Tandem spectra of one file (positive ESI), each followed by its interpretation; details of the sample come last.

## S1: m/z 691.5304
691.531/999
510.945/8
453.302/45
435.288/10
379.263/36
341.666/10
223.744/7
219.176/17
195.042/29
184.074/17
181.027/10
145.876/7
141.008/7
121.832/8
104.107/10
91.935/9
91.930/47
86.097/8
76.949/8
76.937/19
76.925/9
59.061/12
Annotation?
By mass alone: 104.107 C5H14NO+, 86.097 C5H12N+, 59.061 C2H7N2+. Commonly read as 104.107 (choline), though other structures fit. tR 5.2 min.

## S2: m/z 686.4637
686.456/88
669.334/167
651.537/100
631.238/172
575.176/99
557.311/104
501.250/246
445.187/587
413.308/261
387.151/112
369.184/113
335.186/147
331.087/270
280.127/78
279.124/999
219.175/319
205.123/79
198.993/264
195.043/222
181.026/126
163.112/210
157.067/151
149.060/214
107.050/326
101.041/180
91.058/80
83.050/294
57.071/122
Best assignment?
Ion C40H64NO8+, likely [M+NH4]+ of C40H60O8; structure open. A better scan would help confirm this. Estimated probability 0.86. tR 5.2 min.
Chance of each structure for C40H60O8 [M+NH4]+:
- 0.16 CC(C)(C)c1cc(CCC(=O)OCC2(COC(=O)CCc3cc(C(C)(C)C)c(O)c(C(C)(C)C)c3)COCOC2)cc(C(C)(C)C)c1O (in silico)
- 0.03 CC(COC=O)(COC(=O)CCc1cc(C(C)(C)C)c(O)c(C(C)(C)C)c1)COC(=O)CCc1cc(C(C)(C)C)c(O)c(C(C)(C)C)c1
- 0.81 something else

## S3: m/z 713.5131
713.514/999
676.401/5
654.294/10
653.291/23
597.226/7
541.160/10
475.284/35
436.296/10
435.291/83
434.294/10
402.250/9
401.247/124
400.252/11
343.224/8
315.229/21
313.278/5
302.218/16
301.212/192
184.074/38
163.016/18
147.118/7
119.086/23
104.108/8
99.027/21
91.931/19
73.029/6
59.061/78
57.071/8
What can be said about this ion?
By mass alone: 119.086 C9H11+, 59.061 C2H7N2+. tR 5.3 min.

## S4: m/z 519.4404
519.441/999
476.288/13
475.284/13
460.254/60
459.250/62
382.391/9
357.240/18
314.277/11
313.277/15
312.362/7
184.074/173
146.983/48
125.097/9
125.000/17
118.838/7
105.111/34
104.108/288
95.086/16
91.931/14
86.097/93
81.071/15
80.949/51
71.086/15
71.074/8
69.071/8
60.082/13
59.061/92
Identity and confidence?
By mass alone: 104.108 C5H14NO+, 95.086 C7H11+, 86.097 C5H12N+, 81.071 C6H9+, 59.061 C2H7N2+. Commonly read as 104.108 (choline), though other structures fit. tR 5.3 min.

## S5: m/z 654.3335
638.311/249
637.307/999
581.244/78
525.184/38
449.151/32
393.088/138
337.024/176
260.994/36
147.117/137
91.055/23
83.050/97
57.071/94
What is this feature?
Losses from the precursor: NH3 to 637.307. Tentatively CC(C)(C)c1ccc(OP2(=O)OCC3(CO2)COP(=O)(Oc2ccc(C(C)(C)C)cc2C(C)(C)C)OC3)c(C(C)(C)C)c1 (C33H50O8P2, [M+NH4]+). Estimated probability 0.63. tR 5.3 min.
Chance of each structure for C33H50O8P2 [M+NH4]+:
- 0.63 CC(C)(C)c1ccc(OP2(=O)OCC3(CO2)COP(=O)(Oc2ccc(C(C)(C)C)cc2C(C)(C)C)OC3)c(C(C)(C)C)c1
- 0.37 something else

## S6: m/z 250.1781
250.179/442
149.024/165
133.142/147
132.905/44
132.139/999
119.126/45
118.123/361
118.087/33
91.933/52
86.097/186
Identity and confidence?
Tentatively 13-aminotridec-8-enoic acid, NCCCCC=CCCCCCCC(=O)O or a related isomer (C13H25NO2, [M+Na]+). Class: Fatty Acyls. Another ion of the same compound would help confirm this. Estimated probability 0.62. tR 5.3 min.

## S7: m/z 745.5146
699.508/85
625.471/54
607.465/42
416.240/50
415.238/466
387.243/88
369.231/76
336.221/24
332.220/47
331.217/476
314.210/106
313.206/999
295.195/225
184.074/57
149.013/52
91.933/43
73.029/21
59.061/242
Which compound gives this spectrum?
By mass alone: 59.061 C2H7N2+. Tentative formulas, best first: C46H69N2O6+ (score 0.08, explains 93%). tR 5.3 min.

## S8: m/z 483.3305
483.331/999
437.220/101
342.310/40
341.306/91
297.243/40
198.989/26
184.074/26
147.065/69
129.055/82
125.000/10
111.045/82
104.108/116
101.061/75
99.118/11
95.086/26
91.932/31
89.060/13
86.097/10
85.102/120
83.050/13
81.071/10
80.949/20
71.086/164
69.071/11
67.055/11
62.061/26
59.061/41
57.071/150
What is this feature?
By mass alone: 104.108 C5H14NO+, 85.102 C6H13+, 71.086 C5H11+, 59.061 C2H7N2+, 57.071 C4H9+. Commonly read as 104.108 (choline), though other structures fit. tR 5.3 min.

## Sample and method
Source: Homo sapiens
Mass spectrometer: Q-Exactive
Preparation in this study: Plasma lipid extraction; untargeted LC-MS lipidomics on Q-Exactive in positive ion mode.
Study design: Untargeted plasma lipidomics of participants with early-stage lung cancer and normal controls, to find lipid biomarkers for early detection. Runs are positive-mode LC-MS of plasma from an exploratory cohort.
Material: plasma
Method: positive mode LC-MS, Q-Exactive
Clinical group: normal control
Study: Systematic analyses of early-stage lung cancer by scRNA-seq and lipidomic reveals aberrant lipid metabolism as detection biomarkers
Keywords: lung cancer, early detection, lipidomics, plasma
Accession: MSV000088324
